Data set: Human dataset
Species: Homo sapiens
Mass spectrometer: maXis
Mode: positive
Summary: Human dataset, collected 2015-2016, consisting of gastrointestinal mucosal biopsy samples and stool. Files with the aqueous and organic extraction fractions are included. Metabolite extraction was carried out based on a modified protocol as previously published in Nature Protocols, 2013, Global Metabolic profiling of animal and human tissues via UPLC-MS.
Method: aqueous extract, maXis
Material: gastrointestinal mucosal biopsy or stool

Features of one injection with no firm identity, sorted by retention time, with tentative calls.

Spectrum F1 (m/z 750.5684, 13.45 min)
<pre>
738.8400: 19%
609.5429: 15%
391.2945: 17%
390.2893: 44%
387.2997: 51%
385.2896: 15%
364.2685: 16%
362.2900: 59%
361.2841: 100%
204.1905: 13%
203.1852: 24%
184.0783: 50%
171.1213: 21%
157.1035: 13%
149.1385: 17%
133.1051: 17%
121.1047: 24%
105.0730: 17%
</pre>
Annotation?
Small ions: 149.1385 C5H17N4O+.

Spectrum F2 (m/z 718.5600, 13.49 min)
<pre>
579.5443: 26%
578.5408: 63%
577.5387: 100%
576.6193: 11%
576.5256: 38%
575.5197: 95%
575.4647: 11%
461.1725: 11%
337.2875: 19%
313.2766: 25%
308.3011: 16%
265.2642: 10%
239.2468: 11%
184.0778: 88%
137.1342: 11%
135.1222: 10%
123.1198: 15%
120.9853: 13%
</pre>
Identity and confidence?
Neutral losses: C2H8NO4P to 577.5387.

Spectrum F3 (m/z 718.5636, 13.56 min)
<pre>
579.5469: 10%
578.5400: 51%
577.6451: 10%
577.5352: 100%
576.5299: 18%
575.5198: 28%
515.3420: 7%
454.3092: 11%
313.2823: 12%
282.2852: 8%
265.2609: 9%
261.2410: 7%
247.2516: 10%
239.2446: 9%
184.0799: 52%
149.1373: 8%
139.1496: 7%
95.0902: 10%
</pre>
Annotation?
No annotation.

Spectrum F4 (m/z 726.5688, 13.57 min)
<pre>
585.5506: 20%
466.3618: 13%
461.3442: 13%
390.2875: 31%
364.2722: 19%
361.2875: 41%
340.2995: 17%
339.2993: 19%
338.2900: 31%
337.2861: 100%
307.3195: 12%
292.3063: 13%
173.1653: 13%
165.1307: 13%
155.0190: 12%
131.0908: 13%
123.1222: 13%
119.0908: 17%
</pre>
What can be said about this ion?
Neutral losses: C2H8NO4P to 585.5506.

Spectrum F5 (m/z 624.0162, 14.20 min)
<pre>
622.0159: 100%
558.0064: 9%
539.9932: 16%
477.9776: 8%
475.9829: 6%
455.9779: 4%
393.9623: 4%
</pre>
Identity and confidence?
Likely inorganic or metal-containing ion.

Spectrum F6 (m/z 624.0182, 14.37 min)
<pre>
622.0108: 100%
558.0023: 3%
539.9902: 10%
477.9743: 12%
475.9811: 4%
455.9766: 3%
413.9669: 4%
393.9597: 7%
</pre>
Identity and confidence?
Likely inorganic or metal-containing ion.

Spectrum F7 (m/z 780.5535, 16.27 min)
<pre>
780.5548: 48% "precursor"
723.4904: 12% "C39H73NaO8P+ loss of C3H7N"
722.4829: 12%
721.4786: 31% "C39H71NaO8P+ loss of C3H9N"
600.5045: 4%
599.4922: 9%
598.4888: 18%
597.4860: 45%
576.5072: 11%
575.5063: 16%
465.2457: 5%
263.2370: 7% "C18H31O+"
226.9540: 15%
184.0738: 100%
164.9944: 4%
147.9877: 6%
146.9820: 74% "C2H5NaO4P+"
125.0937: 4% "C6H14NaO+"
</pre>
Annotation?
Ion formula probably C42H80NNaO8P+.
